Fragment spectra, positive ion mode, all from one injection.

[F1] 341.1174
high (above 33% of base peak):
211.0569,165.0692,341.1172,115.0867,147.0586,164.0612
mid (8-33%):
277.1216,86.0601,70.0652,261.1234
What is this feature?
Tentative composition C15H21N2O5S+. tR 2.8 min.
Peak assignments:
  341.1172 C15H21N2O5S+ (precursor)
  261.1234 C14H17N2O3+
  211.0569 C14H11S+
  147.0586 C5H11N2OS+
  115.0867 C5H11N2O+
  86.0601 C4H8NO+
  70.0652 C4H8N+

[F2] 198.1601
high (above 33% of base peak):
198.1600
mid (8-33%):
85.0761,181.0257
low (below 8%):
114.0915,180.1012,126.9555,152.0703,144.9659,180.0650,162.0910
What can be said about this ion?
Tentative composition C10H20N3O+. This spectrum alone may not be enough to confirm it. tR 1.3 min.

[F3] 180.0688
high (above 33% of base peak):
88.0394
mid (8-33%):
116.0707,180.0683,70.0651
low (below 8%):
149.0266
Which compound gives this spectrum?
[M+H]+ of C6H13NO3S, probably 2-(methylamino)-4-methylsulfinylbutanoic acid, CNC(CC[S+](C)[O-])C(=O)O. Class: Carboxylic acids and derivatives. tR 2.9 min.
Structure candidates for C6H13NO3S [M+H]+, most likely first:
  74% 2-(methylamino)-4-methylsulfinylbutanoic acid, CNC(CC[S+](C)[O-])C(=O)O
  26% other
Peak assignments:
  180.0683 C6H14NO3S+ (precursor)
  149.0266 C5H9O3S+
  116.0707 C5H10NO2+ (*CCC(NC)C(=O)O)
  88.0394 C3H6NO2+
  70.0651 C4H8N+

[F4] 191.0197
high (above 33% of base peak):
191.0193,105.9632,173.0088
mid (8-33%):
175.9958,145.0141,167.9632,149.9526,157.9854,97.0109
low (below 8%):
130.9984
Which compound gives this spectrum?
Neutral losses: H2O to 173.0088, CH2O2 to 145.0141. Fragments with one fitting formula: 173.0088 C6H5O6+, 145.0141 C5H5O5+. tR 2.5 min.

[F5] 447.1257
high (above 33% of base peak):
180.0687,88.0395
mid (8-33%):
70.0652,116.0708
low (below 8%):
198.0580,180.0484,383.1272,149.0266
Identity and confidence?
Fragments with one fitting formula: 116.0708 C5H10NO2+, 88.0395 C3H6NO2+, 70.0652 C4H8N+. Formula candidates: C18H27N2O7S2+ 0.19. tR 2.6 min.

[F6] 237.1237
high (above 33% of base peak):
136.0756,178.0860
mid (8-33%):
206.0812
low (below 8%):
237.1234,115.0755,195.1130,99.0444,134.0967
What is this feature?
[M+H]+ of C12H16N2O3, probably 2-acetamido-3-(4-hydroxyphenyl)-N-methylpropanamide, CNC(=O)C(Cc1ccc(O)cc1)NC(C)=O. tR 2.7 min.
Structure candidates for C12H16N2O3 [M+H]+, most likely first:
  81% 2-acetamido-3-(4-hydroxyphenyl)-N-methylpropanamide, CNC(=O)C(Cc1ccc(O)cc1)NC(C)=O
  19% other
Peak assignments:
  237.1234 C12H17N2O3+ (precursor)
  206.0812 C11H12NO3+
  195.1130 C10H15N2O2+
  178.0860 C10H12NO2+
  136.0756 C8H10NO+ tyrosine immonium
  115.0755 C6H11O2+

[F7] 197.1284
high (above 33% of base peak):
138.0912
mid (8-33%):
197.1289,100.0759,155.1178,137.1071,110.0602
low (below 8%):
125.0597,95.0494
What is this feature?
Ion C10H17N2O2+, likely [M+H]+ of C10H16N2O2; structure open. tR 2.9 min.
Structure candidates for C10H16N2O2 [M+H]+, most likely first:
  16% C#CCCC(=O)NCCCNC(C)=O (in silico)
  84% other
Peak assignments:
  197.1289 C10H17N2O2+ (precursor)
  155.1178 C8H15N2O+
  138.0912 C8H12NO+
  137.1071 C8H13N2+
  125.0597 C7H9O2+
  110.0602 C6H8NO+
  100.0759 C5H10NO+
  95.0494 C6H7O+

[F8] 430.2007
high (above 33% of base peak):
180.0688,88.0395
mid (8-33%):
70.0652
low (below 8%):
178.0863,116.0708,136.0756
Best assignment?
Fragments with one fitting formula: 116.0708 C5H10NO2+, 88.0395 C3H6NO2+, 70.0652 C4H8N+. Formula candidates: C19H32N3O6S+ 0.25. tR 2.9 min.

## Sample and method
Species named by the depositors: Cyanobacteria
Instrument: Q Exactive
Preparation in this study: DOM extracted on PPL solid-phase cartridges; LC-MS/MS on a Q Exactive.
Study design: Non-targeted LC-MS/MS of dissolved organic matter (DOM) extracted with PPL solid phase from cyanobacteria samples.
Extract: PPL solid phase extraction
Material: dissolved organic matter PPL extract
Study: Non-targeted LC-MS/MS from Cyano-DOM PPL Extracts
